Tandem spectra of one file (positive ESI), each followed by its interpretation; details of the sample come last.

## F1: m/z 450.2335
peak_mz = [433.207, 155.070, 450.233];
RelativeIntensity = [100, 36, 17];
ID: [M+NH4]+ of C20H32O10, probably 1,4,7,14,17,20-hexaoxacyclohexacosane-8,13,21,26-tetrone, O=C1CCCCC(=O)OCCOCCOC(=O)CCCCC(=O)OCCOCCO1. Likely class: Carboxylic acids and derivatives.
Peak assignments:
  155.070 C8H11O3+
  433.207 C20H33O10+ (NH3 lost)
  450.233 C20H36NO10+ precursor
Ranked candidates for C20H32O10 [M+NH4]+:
  1,4,7,14,17,20-hexaoxacyclohexacosane-8,13,21,26-tetrone, O=C1CCCCC(=O)OCCOCCOC(=O)CCCCC(=O)OCCOCCO1, p=73%
  none of these, p=27%

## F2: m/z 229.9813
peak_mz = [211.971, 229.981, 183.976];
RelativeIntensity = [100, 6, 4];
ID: Likely formula C8H8BrNO2 ([M+H]+, ion C8H9BrNO2+). Likely class: Benzene and substituted derivatives.
Peak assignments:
  211.971 C8H7BrNO+ (H2O lost)
  229.981 C8H9BrNO2+ precursor
Ranked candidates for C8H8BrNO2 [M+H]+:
  2-amino-3-bromo-5-methylbenzoic acid, Cc1cc(Br)c(N)c(C(=O)O)c1, p=7%
  2-amino-5-bromo-3-methylbenzoic acid, Cc1cc(Br)cc(C(=O)O)c1N, p=6%
  none of these, p=87%

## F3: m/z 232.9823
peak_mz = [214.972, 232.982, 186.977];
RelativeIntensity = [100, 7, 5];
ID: Reads as inorganic or metal-containing ion. A better scan would help confirm this.

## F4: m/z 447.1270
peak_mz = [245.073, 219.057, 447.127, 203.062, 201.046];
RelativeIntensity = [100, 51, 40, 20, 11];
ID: Best ion formula, uncertain: C26H25O3P2+.

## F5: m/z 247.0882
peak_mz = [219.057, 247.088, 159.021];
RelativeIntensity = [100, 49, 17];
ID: [M+H]+ of C14H15O2P; best candidate, uncertain: ethyl diphenylphosphinate, CCOP(=O)(c1ccccc1)c1ccccc1. Likely class: Benzene and substituted derivatives.
Peak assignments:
  219.057 C12H12O2P+ (C2H4 lost)
  247.088 C14H16O2P+ precursor
Ranked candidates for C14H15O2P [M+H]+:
  ethyl diphenylphosphinate, CCOP(=O)(c1ccccc1)c1ccccc1, p=54%
  none of these, p=46%

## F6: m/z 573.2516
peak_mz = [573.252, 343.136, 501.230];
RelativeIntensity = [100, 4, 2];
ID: Likely formula C25H42O13 ([M+Na]+, ion C25H42NaO13+).
Peak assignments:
  343.136 C14H24NaO8+
  501.230 C22H38NaO11+ (C3H4O2 lost)
  573.252 C25H42NaO13+ precursor

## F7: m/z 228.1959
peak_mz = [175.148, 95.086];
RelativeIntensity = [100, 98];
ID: Composition C13H26NO2+; not identified further. A better scan would help confirm this.
Peak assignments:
  95.086 C7H11+
  175.148 C13H19+ (2 H2O + NH3 lost)

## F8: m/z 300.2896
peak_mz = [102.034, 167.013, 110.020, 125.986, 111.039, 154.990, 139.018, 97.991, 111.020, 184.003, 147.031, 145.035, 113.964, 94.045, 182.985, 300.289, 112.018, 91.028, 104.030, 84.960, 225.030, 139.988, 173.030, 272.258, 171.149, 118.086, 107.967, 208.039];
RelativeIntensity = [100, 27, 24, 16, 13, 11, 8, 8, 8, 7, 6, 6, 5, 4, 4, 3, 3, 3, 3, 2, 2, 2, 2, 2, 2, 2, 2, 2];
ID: Best ion formula, uncertain: C18H38NO2+.

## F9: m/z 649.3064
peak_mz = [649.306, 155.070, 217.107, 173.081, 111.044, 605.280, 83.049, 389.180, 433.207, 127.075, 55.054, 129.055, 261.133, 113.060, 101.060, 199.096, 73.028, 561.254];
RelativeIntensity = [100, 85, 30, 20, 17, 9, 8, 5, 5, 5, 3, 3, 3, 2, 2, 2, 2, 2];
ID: Best ion formula, uncertain: C30H49O15+.
Peak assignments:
  83.049 C5H7O+
  111.044 C6H7O2+
  127.075 C7H11O2+
  155.070 C8H11O3+
  173.081 C8H13O4+
  217.107 C10H17O5+
  389.180 C18H29O9+
  433.207 C20H33O10+
  605.280 C28H45O14+ (C2H4O lost)
  649.306 C30H49O15+ precursor
Ranked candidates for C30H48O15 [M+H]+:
  O=C1CCCCC(=O)OCCOCCOC(=O)CCCCC(=O)OCCOCCOC(=O)CCCCC(=O)OCCOCCO1 (in silico), p=22%
  none of these, p=78%

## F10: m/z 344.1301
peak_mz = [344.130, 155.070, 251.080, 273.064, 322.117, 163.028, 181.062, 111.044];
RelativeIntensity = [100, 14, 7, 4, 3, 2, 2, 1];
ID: Formula: undetermined. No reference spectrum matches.

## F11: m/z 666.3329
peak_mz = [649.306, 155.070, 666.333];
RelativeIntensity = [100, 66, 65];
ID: Likely formula C30H48O15 ([M+NH4]+, ion C30H52NO15+). Likely class: Carboxylic acids and derivatives. A better scan would help confirm this.
Peak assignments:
  155.070 C8H11O3+
  649.306 C30H49O15+ (NH3 lost)
  666.333 C30H52NO15+ precursor
Ranked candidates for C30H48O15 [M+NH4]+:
  O=C1CCCCC(=O)OCCOCCOC(=O)CCCCC(=O)OCCOCCOC(=O)CCCCC(=O)OCCOCCO1 (in silico), p=17%
  none of these, p=83%

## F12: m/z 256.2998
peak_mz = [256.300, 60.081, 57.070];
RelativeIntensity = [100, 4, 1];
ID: Likely Trimethyltetradecylammonium, CCCCCCCCCCCCCC[N+](C)(C)C or a close isomer (C17H38N, [M]+). Likely class: Organonitrogen compounds.
Peak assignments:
  57.070 C4H9+
  60.081 C3H10N+
  256.300 C17H38N+ precursor
Ranked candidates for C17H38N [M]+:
  Trimethyltetradecylammonium, CCCCCCCCCCCCCC[N+](C)(C)C, p=82%
  none of these, p=18%

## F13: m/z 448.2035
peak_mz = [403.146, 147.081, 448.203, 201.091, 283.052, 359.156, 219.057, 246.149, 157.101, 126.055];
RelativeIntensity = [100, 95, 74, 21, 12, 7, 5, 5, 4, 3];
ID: Neutral losses: C2H7N to 403.146. Formula candidates: C28H31ClNO2+, score 0.27. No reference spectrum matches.

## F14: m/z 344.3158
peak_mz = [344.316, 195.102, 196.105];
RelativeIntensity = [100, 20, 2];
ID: Composition C20H42NO3+; not identified further. A better scan would help confirm this.

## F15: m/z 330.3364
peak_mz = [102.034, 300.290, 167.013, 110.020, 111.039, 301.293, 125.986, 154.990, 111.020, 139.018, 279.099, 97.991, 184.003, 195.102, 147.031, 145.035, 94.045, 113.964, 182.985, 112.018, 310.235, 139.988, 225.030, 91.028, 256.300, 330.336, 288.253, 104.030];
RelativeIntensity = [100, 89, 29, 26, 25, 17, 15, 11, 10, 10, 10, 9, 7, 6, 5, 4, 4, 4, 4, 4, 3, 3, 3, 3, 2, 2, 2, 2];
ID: Best ion formula, uncertain: C20H44NO2+.

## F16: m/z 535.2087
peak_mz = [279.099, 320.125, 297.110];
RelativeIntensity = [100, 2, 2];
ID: Composition C32H32NaO6+; not identified further.
Peak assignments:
  279.099 C16H16NaO3+

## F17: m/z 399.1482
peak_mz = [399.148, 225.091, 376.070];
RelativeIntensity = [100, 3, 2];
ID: Best ion formula, uncertain: C24H25NaO2P+. Another ion of the same compound would help confirm this.

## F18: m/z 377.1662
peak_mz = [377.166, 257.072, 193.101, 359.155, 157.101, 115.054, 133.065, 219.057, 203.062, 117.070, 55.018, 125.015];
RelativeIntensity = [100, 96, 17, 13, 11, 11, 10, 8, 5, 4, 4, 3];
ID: Best ion formula, uncertain: C24H26O2P+. Likely class: Benzene and substituted derivatives.
Peak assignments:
  219.057 C12H12O2P+
  257.072 C15H14O2P+
  377.166 C24H26O2P+ precursor

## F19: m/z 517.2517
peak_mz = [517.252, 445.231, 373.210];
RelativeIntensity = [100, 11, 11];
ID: Best ion formula, uncertain: C25H38N2NaO8+.
Peak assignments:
  373.210 C19H30N2NaO4+
  445.231 C22H34N2NaO6+ (C3H4O2 lost)
  517.252 C25H38N2NaO8+ precursor
